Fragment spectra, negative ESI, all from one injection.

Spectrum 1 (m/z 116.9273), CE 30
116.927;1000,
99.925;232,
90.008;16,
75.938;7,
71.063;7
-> Likely inorganic or metal-containing ion. Observed at 217 s.

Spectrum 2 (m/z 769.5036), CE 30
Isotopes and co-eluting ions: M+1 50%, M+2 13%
279.233;1000 = C18H31O2-,
769.504;140 = C42H74O10P- precursor,
152.995;21
-> Ion C42H74O10P-, likely [M-H]- of C42H75O10P; structure open. Observed at 217 s.

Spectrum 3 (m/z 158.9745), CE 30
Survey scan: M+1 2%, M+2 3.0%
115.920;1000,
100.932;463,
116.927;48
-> Likely inorganic or metal-containing ion. Observed at 217 s.

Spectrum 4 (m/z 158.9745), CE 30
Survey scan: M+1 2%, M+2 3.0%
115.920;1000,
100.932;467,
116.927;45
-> Likely inorganic or metal-containing ion. Observed at 224 s.

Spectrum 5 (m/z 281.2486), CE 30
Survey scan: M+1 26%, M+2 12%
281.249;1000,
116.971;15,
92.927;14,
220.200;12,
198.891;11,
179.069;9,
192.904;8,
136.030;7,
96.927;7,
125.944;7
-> Likely inorganic or metal-containing ion. A better scan would help confirm this. Observed at 221 s.

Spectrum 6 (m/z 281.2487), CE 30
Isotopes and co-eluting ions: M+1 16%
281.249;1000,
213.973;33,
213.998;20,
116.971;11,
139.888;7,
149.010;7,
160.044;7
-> Likely inorganic or metal-containing ion. A better scan would help confirm this. Observed at 215 s.

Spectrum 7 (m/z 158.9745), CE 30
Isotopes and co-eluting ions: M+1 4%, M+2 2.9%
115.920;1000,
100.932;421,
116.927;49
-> Likely inorganic or metal-containing ion. Observed at 219 s.

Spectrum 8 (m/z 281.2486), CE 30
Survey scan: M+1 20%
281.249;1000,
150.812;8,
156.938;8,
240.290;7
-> The ion is C18H33O2-. May be an in-source fragment. Observed at 218 s.

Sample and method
Organism or sample type: Homo sapiens
MS platform: Thermo Q Exactive HF hybrid Orbitrap
Time: 12 days
Treatment: fatty acid supplementation
Mass range: lowmz
Material: iPSC-derived cardiomyocytes
Method: reversed phase C18, negative mode
Genotype: wild type
Data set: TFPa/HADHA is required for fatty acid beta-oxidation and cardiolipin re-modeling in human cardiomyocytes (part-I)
